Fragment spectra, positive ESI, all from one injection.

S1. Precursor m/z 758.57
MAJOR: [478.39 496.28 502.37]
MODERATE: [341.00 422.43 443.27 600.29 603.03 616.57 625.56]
Ion formula probably C42H81NO8P+. RT = 1975 s Collision energy 35.

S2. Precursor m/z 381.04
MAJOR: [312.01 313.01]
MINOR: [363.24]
Likely inorganic or metal-containing ion. A better scan would help confirm this. Estimated probability 0.78. RT = 2206 s Collision energy 35.

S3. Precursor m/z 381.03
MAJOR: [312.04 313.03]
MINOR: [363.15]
Likely inorganic or metal-containing ion. A better scan would help confirm this. Estimated probability 0.78. RT = 1666 s Collision energy 35.

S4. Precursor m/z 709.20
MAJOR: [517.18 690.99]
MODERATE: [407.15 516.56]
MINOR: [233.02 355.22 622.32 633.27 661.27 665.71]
[2M+H]+ of C16H18O9; probably Chlorogenic Acid, O=C(C=Cc1ccc(O)c(O)c1)OC1CC(O)(C(=O)O)CC(O)C1O or a near isomer. This ion alone may not settle the call. Estimated probability 0.76. RT = 1072 s Collision energy 35.

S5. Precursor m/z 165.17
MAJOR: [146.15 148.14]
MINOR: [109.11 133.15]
Likely multiply charged ion. This ion alone may not settle the call. Estimated probability 0.90. RT = 885 s Collision energy 35.

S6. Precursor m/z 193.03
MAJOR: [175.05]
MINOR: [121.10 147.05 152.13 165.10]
Likely inorganic or metal-containing ion. A better scan would help confirm this. Estimated probability 0.78. RT = 554 s Collision energy 35.

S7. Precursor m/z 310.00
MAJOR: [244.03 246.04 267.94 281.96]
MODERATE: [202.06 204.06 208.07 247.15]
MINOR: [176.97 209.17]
Likely metal adduct ion. Estimated probability 0.52. RT = 1760 s Collision energy 35.

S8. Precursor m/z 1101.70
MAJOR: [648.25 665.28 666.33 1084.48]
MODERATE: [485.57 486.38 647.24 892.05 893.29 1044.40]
Tentatively Aureobasidin A, CCC(C)C1NC(=O)C2CCCN2C(=O)C(Cc2ccccc2)N(C)C(=O)C(Cc2ccccc2)NC(=O)C(C(C)C)N(C)C(=O)C(C(C)CC)OC(=O)C(C(C)(C)O)N(C)C(=O)C(CC(C)C)NC(=O)C(C(C)C)N(C)C1=O or a related isomer (C60H92N8O11, [M+H]+). Estimated probability 0.62. RT = 764 s Collision energy 35.
Ranked candidates for C60H92N8O11 [M+H]+: Aureobasidin A, CCC(C)C1NC(=O)C2CCCN2C(=O)C(Cc2ccccc2)N(C)C(=O)C(Cc2ccccc2)NC(=O)C(C(C)C)N(C)C(=O)C(C(C)CC)OC(=O)C(C(C)(C)O)N(C)C(=O)C(CC(C)C)NC(=O)C(C(C)C)N(C)C1=O (0.62); other (0.38)

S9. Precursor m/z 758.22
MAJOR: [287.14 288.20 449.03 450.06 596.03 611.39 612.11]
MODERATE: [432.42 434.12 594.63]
Ion formula probably C33H41O20+. The selected precursor is its M+1 isotope peak. RT = 1033 s Collision energy 35.

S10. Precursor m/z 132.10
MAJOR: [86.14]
Ion formula probably C6H14NO2+. A better scan would help confirm this. RT = 713 s Collision energy 35.

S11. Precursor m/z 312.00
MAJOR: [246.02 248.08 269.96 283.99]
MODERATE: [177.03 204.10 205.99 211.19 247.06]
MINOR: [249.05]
Likely inorganic or metal-containing ion. A better scan would help confirm this. Estimated probability 0.78. RT = 63 s Collision energy 35.

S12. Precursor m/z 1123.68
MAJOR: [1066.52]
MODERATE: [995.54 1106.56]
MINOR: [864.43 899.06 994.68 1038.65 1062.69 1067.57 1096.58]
Ion formula probably C60H92N8NaO11+. This ion alone may not settle the call. RT = 1644 s Collision energy 35.

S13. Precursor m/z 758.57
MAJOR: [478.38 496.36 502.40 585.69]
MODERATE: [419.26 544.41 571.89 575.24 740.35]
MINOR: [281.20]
Ion formula probably C42H81NO8P+. A better scan would help confirm this. Estimated probability 0.71. RT = 2190 s Collision energy 35.

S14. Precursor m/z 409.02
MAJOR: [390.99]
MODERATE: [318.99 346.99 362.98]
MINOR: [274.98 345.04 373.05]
Likely inorganic or metal-containing ion. A better scan would help confirm this. Estimated probability 0.78. RT = 550 s Collision energy 35.

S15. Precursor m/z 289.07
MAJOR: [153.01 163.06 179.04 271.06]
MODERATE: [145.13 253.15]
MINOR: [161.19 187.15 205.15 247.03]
The ion is C15H13O6+. A better scan would help confirm this. RT = 1602 s Collision energy 35.

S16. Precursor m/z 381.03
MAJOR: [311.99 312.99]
Likely inorganic or metal-containing ion. A better scan would help confirm this. Estimated probability 0.78. RT = 1475 s Collision energy 35.

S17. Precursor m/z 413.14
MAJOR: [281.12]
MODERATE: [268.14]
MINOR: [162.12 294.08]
Tentatively N6-Threonylcarbamoyladenosine, CC(O)C(NC(=O)Nc1ncnc2c1ncn2C1OC(CO)C(O)C1O)C(=O)O (C15H20N6O8, [M+H]+). A better scan would help confirm this. Estimated probability 0.55. RT = 953 s Collision energy 35.
Ranked candidates for C15H20N6O8 [M+H]+: N6-Threonylcarbamoyladenosine, CC(O)C(NC(=O)Nc1ncnc2c1ncn2C1OC(CO)C(O)C1O)C(=O)O (0.55); other (0.45)

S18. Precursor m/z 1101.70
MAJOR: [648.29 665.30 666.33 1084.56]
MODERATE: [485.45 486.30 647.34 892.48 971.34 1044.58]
Tentatively Aureobasidin A, CCC(C)C1NC(=O)C2CCCN2C(=O)C(Cc2ccccc2)N(C)C(=O)C(Cc2ccccc2)NC(=O)C(C(C)C)N(C)C(=O)C(C(C)CC)OC(=O)C(C(C)(C)O)N(C)C(=O)C(CC(C)C)NC(=O)C(C(C)C)N(C)C1=O or a related isomer (C60H92N8O11, [M+H]+). Estimated probability 0.57. RT = 1838 s Collision energy 35.
Ranked candidates for C60H92N8O11 [M+H]+: Aureobasidin A, CCC(C)C1NC(=O)C2CCCN2C(=O)C(Cc2ccccc2)N(C)C(=O)C(Cc2ccccc2)NC(=O)C(C(C)C)N(C)C(=O)C(C(C)CC)OC(=O)C(C(C)(C)O)N(C)C(=O)C(CC(C)C)NC(=O)C(C(C)C)N(C)C1=O (0.57); other (0.43)

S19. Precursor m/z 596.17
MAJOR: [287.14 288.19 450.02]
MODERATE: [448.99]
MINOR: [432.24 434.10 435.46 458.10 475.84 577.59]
Ion formula probably C27H31O15+. The selected precursor is its M+1 isotope peak. RT = 1267 s Collision energy 35.

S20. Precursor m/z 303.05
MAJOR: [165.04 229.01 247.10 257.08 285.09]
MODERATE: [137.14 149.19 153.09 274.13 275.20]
Ion formula probably C15H11O7+. A better scan would help confirm this. RT = 1627 s Collision energy 35.

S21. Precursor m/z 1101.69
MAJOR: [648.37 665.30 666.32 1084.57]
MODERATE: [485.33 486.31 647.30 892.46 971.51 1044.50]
Tentatively Aureobasidin A, CCC(C)C1NC(=O)C2CCCN2C(=O)C(Cc2ccccc2)N(C)C(=O)C(Cc2ccccc2)NC(=O)C(C(C)C)N(C)C(=O)C(C(C)CC)OC(=O)C(C(C)(C)O)N(C)C(=O)C(CC(C)C)NC(=O)C(C(C)C)N(C)C1=O or a related isomer (C60H92N8O11, [M+H]+). Estimated probability 0.56. RT = 469 s Collision energy 35.
Ranked candidates for C60H92N8O11 [M+H]+: Aureobasidin A, CCC(C)C1NC(=O)C2CCCN2C(=O)C(Cc2ccccc2)N(C)C(=O)C(Cc2ccccc2)NC(=O)C(C(C)C)N(C)C(=O)C(C(C)CC)OC(=O)C(C(C)(C)O)N(C)C(=O)C(CC(C)C)NC(=O)C(C(C)C)N(C)C1=O (0.56); other (0.44)

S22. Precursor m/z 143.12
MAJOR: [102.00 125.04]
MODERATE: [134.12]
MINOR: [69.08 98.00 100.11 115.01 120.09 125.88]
Ion formula probably C7H15N2O+. RT = 1440 s Collision energy 35.

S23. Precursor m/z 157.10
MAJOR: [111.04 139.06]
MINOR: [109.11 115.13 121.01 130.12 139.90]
Ion formula probably C7H13N2O2+. A better scan would help confirm this. RT = 392 s Collision energy 35.

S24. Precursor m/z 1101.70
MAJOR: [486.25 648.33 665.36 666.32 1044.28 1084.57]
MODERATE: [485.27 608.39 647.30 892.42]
Tentatively Aureobasidin A, CCC(C)C1NC(=O)C2CCCN2C(=O)C(Cc2ccccc2)N(C)C(=O)C(Cc2ccccc2)NC(=O)C(C(C)C)N(C)C(=O)C(C(C)CC)OC(=O)C(C(C)(C)O)N(C)C(=O)C(CC(C)C)NC(=O)C(C(C)C)N(C)C1=O or a related isomer (C60H92N8O11, [M+H]+). Estimated probability 0.52. RT = 1771 s Collision energy 35.
Ranked candidates for C60H92N8O11 [M+H]+: Aureobasidin A, CCC(C)C1NC(=O)C2CCCN2C(=O)C(Cc2ccccc2)N(C)C(=O)C(Cc2ccccc2)NC(=O)C(C(C)C)N(C)C(=O)C(C(C)CC)OC(=O)C(C(C)(C)O)N(C)C(=O)C(CC(C)C)NC(=O)C(C(C)C)N(C)C1=O (0.32); other (0.68)

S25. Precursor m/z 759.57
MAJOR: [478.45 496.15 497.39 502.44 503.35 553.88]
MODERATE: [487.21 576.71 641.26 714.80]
Ion formula probably C42H81NO8P+. The selected precursor is its M+1 isotope peak. RT = 1988 s Collision energy 35.

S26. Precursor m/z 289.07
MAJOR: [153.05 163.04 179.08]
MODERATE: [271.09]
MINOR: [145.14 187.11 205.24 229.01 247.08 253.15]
The ion is C15H13O6+. A better scan would help confirm this. RT = 1567 s Collision energy 35.

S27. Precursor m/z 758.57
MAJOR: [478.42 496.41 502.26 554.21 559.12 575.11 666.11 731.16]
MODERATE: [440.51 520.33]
Ion formula probably C42H81NO8P+. A better scan would help confirm this. RT = 1997 s Collision energy 35.

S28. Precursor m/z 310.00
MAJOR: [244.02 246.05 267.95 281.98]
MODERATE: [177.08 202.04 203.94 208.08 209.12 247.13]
Likely inorganic or metal-containing ion. A better scan would help confirm this. Estimated probability 0.78. RT = 144 s Collision energy 35.

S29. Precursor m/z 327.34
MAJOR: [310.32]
Ion formula probably C20H43N2O+. A better scan would help confirm this. RT = 2040 s Collision energy 35.

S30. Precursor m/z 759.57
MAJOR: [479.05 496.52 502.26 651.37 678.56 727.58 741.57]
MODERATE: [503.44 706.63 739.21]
Ion formula probably C42H81NO8P+. The selected precursor is its M+1 isotope peak. RT = 1862 s Collision energy 35.

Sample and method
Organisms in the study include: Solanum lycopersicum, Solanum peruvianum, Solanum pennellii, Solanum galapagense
Instrument: LTQ-FT (Thermo Fisher Scientific)
Run details: cultivar: LA1408; tissue: fruit; organism: Solanum galapagense
Data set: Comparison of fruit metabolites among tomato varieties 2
